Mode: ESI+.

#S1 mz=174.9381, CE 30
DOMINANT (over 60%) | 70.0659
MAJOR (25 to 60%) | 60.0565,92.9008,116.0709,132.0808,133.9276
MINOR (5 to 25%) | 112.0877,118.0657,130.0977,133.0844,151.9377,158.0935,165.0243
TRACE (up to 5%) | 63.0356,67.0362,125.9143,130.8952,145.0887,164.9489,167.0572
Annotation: Unknown. The spectrum may be mixed. Retention time: 48 s.

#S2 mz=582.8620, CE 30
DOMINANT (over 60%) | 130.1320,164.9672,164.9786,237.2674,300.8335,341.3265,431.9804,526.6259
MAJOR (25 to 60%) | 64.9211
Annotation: Likely inorganic or metal-containing ion. Estimated probability 0.65. Retention time: 48 s.

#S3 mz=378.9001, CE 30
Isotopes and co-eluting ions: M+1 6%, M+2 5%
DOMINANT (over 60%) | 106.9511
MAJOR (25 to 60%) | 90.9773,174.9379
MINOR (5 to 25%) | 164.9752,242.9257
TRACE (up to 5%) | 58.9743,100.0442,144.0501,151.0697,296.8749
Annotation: Likely inorganic or metal-containing ion. Estimated probability 0.80. Retention time: 47 s.

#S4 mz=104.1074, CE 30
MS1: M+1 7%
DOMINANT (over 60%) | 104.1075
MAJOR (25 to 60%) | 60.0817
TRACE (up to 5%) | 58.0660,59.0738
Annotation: [M]+ of C5H14NO; a weak lead is Choline, C[N+](C)(C)CCO or something close to it. Class: Organonitrogen compounds. Estimated probability 0.62. Retention time: 46 s.
Ranked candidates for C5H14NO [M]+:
Choline, C[N+](C)(C)CCO 47%
other 53%
Assigned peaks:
104.1075 precursor
60.0817 C3H10N+
58.0660 C3H8N+

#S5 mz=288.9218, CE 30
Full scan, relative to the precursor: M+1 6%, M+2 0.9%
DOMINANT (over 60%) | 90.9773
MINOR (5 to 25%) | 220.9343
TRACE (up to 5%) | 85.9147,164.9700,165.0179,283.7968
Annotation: Likely inorganic or metal-containing ion. Estimated probability 0.65. Retention time: 45 s.

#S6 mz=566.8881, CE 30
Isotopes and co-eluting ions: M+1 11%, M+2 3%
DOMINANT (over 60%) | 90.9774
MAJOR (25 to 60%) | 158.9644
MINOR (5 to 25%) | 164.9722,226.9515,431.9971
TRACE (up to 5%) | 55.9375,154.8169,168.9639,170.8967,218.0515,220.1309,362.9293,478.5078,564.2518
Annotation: Likely inorganic or metal-containing ion. Estimated probability 0.80. Retention time: 47 s.

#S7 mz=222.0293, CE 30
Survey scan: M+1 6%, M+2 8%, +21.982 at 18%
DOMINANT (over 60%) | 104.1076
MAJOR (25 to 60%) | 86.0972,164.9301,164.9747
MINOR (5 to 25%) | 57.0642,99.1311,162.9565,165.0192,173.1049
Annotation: Tentatively Phosphocholine, C[N+](C)(C)CCOP(=O)([O-])O (C5H14NO4P, [M+K]+). Estimated probability 0.56. Retention time: 48 s.
Ranked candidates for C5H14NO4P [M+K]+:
Phosphocholine, C[N+](C)(C)CCOP(=O)([O-])O 56%
other 44%
Assigned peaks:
162.9565 C2H5KO4P+
104.1076 C5H14NO+
86.0972 C5H12N+

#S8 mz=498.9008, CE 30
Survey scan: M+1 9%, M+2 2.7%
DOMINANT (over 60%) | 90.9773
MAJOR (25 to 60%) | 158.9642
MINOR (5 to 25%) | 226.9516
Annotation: Probably not a sample metabolite as such: salt cluster ion, C7H3O10F6Na6+. Estimated probability 0.96. Retention time: 46 s.

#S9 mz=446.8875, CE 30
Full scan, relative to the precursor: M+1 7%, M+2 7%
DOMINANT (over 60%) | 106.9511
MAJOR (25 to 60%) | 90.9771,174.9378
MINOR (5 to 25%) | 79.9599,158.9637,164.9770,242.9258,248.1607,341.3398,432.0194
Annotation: Likely inorganic or metal-containing ion. Estimated probability 0.80. Retention time: 47 s.

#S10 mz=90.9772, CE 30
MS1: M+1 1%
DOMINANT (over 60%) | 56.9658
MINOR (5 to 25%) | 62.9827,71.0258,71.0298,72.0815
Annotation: Likely inorganic or metal-containing ion. Estimated probability 0.80. Retention time: 45 s.

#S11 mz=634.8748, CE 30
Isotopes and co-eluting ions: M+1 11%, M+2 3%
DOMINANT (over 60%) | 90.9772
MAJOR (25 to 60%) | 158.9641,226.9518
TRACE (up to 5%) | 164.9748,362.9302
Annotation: Likely inorganic or metal-containing ion. Estimated probability 0.80. Retention time: 47 s.

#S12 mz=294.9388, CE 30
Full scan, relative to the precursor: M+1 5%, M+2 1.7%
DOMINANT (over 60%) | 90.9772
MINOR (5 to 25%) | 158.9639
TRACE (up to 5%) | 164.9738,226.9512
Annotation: Likely inorganic or metal-containing ion. Estimated probability 0.80. Retention time: 46 s.

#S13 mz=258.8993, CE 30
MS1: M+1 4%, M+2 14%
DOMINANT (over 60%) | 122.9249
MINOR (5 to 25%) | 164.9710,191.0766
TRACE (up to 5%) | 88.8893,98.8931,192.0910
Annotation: Likely inorganic or metal-containing ion. Estimated probability 0.65. Retention time: 46 s.

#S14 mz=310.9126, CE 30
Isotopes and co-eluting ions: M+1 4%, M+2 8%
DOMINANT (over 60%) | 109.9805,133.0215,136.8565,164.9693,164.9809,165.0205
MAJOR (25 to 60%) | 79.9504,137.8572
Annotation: Likely inorganic or metal-containing ion. Estimated probability 0.65. Retention time: 47 s.

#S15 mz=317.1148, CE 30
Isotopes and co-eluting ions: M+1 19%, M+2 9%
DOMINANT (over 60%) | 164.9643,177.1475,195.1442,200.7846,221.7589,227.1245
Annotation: Composition C16H22KO4+; not identified further. Another ion of the same compound would help confirm this. Some main peaks are unassigned, so the spectrum may be mixed. Retention time: 44 s.

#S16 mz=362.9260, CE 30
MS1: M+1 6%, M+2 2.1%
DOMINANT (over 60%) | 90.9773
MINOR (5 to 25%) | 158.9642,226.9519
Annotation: Likely inorganic or metal-containing ion. Estimated probability 0.80. Retention time: 46 s.

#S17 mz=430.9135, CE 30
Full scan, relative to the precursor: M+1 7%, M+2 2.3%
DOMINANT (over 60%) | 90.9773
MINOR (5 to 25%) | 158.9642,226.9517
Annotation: Probably not a sample metabolite as such: salt cluster ion, C6H6O12Na7+. Estimated probability 0.84. Retention time: 46 s.

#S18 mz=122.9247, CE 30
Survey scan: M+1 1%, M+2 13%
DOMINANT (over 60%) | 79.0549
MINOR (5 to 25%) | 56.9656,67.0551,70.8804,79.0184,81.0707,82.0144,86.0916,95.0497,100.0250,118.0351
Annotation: No confident match or formula. Retention time: 47 s.

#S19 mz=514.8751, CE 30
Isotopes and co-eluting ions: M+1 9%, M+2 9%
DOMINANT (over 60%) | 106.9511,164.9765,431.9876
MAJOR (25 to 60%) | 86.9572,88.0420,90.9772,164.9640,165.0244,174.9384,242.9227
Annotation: Likely inorganic or metal-containing ion. Estimated probability 0.65. Retention time: 47 s.

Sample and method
Species: Homo sapiens
Acquired on: Thermo Q Exactive Orbitrap
Sample: time: 24 h; method: positive mode, reversed phase; material: cultured cells; strain: 5637 bladder cancer cell line; chromatography: Reversed phase; Acquity UPLC HSS T3 (150 x 2.1mm,1.8um); treatment: Hypoxia plus glucose restriction
Data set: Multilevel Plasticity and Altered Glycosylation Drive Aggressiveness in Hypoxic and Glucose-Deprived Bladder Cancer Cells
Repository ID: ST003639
